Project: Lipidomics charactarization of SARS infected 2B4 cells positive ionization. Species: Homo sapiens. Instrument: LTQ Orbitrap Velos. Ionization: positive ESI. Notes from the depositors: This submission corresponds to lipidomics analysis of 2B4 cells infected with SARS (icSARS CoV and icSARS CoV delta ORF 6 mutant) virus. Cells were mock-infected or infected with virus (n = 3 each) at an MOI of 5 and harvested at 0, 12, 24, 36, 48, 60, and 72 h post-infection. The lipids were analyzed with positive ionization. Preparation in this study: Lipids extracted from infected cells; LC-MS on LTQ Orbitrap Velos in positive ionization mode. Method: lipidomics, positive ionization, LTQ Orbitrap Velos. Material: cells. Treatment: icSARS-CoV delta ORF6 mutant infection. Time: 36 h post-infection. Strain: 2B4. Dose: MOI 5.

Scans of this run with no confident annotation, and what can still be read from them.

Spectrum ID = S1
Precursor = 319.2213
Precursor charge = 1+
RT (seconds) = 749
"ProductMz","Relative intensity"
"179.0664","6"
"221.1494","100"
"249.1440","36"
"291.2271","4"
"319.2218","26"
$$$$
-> C18H32NaO3+; most likely C18H32O3 as [M+Na]+. No structure assigned. This scan alone may not settle the call.
Fragment ions: 179.0664: C8H12NaO3+; 221.1494: C12H22NaO2+ (loss of C6H10O); 249.1440: C13H22NaO3+ (loss of C5H10); 291.2271: C17H32NaO2+ (loss of CO); 319.2218: C18H32NaO3+ (precursor)

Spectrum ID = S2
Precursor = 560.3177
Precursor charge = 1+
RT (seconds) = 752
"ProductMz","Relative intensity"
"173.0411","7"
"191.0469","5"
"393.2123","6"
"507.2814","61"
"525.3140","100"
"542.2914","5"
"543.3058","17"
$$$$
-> Best ion formula, uncertain: C31H46NO8+. This scan alone may not settle the call. Much of the strong signal is not assigned to this ion.

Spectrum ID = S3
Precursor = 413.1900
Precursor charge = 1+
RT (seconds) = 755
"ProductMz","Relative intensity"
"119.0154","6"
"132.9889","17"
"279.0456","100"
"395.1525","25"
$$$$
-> Best ion formula, uncertain: C22H30NaO6+. This scan alone may not settle the call. Much of the strong signal is not assigned to this ion.

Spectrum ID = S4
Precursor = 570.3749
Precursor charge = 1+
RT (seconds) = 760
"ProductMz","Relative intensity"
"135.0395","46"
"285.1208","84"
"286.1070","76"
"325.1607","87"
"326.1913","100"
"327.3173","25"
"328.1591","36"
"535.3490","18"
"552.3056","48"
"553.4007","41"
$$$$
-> Best ion formula, uncertain: C34H52NO6+. This ion alone may not settle the call. Much of the strong signal is not assigned to this ion.

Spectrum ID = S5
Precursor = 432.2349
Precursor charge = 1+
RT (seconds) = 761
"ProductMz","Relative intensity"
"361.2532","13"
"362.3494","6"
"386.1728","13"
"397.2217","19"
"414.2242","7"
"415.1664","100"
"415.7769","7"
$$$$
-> Best ion formula, uncertain: C24H34NO6+. This scan alone may not settle the call. Much of the strong signal is not assigned to this ion.

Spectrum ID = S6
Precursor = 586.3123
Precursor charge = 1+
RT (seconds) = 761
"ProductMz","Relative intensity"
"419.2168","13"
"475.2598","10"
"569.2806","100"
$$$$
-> Composition C36H44NO6+; not identified further. This scan alone may not settle the call.

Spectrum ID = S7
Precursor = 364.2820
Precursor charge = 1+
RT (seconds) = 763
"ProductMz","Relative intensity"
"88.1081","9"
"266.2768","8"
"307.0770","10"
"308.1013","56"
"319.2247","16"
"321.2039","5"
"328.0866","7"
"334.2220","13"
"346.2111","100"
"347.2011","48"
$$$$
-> Best ion formula, uncertain: C22H38NO3+. This scan alone may not settle the call. Much of the strong signal is not assigned to this ion.

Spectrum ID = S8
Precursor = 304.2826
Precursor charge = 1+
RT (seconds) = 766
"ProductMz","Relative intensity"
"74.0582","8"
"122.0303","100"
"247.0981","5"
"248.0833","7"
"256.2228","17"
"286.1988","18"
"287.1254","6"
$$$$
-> Composition C17H38NO3+; not identified further. This scan alone may not settle the call. Much of the strong signal is not assigned to this ion.
